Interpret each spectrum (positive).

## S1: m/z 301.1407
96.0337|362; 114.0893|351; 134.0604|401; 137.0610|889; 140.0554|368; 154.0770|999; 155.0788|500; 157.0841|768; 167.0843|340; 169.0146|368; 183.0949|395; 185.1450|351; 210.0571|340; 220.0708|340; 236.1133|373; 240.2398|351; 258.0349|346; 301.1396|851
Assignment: Tentative composition C16H22NaO4+. This scan alone may not settle the call. Some main peaks are unassigned, so the spectrum may be mixed. RT = 1.3 min

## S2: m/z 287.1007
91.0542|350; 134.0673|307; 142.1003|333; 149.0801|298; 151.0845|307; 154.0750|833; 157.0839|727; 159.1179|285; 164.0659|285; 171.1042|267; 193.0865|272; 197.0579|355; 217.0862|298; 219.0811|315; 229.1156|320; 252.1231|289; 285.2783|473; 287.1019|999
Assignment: Tentative composition C13H16N2NaO4+. Another ion of the same compound would help confirm this. RT = 1.3 min

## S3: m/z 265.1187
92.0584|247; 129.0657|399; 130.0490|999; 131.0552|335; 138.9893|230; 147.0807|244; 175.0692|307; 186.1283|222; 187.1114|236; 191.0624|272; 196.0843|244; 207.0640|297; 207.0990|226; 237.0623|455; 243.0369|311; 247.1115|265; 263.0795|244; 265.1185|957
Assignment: Tentatively Phenylacetylglutamine, NC(=O)CCC(NC(=O)Cc1ccccc1)C(=O)O or a related isomer (C13H16N2O4, [M+H]+). RT = 1.2 min

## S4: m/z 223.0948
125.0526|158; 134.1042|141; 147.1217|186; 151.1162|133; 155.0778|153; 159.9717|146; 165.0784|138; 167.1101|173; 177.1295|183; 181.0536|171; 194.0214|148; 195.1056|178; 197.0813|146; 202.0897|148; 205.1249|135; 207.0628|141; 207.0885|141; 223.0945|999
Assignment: Tentative composition C10H16NaO4+. This scan alone may not settle the call. Some main peaks are unassigned, so the spectrum may be mixed. RT = 1.3 min

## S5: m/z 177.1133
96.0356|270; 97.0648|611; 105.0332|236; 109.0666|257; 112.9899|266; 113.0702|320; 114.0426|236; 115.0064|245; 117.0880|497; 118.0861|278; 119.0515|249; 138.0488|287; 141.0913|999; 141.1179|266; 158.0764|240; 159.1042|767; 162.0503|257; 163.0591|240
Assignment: Composition C8H17O4+; not identified further. This scan alone may not settle the call. Some main peaks are unassigned, so the spectrum may be mixed. RT = 1.2 min

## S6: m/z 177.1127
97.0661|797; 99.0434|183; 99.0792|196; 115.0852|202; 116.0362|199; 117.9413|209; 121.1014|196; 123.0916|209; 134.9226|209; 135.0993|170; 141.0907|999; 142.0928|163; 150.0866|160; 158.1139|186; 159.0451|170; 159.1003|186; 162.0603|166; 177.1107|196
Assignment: C8H17O4+; most likely C8H16O4 as [M+H]+. No structure assigned. Some main peaks are unassigned, so the spectrum may be mixed. RT = 1.3 min

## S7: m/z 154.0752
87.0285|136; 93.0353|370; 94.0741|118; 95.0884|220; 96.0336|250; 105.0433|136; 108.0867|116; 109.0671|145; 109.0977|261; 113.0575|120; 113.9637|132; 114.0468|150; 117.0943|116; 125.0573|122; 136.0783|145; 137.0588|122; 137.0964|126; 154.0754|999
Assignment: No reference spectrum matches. Formula: undetermined. RT = 1.4 min

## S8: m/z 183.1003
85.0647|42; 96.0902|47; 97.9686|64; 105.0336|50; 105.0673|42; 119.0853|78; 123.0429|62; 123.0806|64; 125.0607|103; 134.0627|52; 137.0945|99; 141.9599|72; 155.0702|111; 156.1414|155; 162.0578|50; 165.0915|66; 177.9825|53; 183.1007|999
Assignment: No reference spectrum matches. Formula: undetermined. Precursor loses CH2O2 to 137.0945. Small ions: 125.0607 C7H9O2+, 119.0853 C9H11+. RT = 1.3 min

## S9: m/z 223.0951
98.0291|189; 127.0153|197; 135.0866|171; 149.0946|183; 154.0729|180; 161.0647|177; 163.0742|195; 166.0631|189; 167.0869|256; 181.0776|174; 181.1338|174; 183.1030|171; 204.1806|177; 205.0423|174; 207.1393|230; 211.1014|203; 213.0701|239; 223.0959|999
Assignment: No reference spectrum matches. Formula: undetermined. Precursor loses C2H4O2 to 163.0742, C2H2O3 to 149.0946. RT = 1.3 min

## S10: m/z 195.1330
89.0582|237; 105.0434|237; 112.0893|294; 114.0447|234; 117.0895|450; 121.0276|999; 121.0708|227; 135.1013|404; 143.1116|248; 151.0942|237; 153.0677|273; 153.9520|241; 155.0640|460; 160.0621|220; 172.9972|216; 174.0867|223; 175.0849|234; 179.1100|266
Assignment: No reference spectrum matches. Formula: undetermined. Small ions: 135.1013 C6H15O3+. RT = 1.3 min

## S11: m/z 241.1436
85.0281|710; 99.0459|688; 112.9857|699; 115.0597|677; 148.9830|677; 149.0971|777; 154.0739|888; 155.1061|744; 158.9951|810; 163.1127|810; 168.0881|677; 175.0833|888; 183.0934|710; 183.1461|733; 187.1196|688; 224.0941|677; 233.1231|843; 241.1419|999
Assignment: Tentative composition C13H21O4+. This scan alone may not settle the call. Some main peaks are unassigned, so the spectrum may be mixed. RT = 1.2 min

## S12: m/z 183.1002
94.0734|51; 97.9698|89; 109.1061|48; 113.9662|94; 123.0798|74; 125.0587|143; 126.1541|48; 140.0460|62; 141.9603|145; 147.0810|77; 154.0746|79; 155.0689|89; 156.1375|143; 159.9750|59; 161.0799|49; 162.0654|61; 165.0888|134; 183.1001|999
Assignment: Tentative composition C6H11N6O+. This scan alone may not settle the call. RT = 1.4 min

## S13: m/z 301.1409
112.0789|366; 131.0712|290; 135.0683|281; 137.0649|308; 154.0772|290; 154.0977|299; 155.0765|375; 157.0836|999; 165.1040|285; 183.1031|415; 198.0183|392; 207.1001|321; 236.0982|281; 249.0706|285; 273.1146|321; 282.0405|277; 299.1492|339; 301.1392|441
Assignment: Tentative composition C16H22NaO4+. This scan alone may not settle the call. Some main peaks are unassigned, so the spectrum may be mixed. RT = 1.3 min

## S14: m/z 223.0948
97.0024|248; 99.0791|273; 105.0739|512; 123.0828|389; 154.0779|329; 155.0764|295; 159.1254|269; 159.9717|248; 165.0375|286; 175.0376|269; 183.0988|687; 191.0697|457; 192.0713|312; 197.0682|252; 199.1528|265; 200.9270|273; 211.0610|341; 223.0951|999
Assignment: Tentative composition C10H16NaO4+. This scan alone may not settle the call. Some main peaks are unassigned, so the spectrum may be mixed. RT = 1.3 min

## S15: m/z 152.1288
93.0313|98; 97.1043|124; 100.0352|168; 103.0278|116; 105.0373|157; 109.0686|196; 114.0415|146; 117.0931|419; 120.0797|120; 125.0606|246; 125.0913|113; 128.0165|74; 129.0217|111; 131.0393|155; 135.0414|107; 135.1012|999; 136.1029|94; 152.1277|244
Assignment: Tentative composition C6H18NO3+. This scan alone may not settle the call. RT = 1.3 min

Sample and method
Listed for the study as a whole: Homo sapiens, environmental samples
Acquired on: maXis
Preparation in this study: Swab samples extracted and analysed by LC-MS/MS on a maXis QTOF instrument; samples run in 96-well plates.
Material: house floor surface
Study: Amazon skin and environmental samples
Tags: Amazon, skin, environment
Accession: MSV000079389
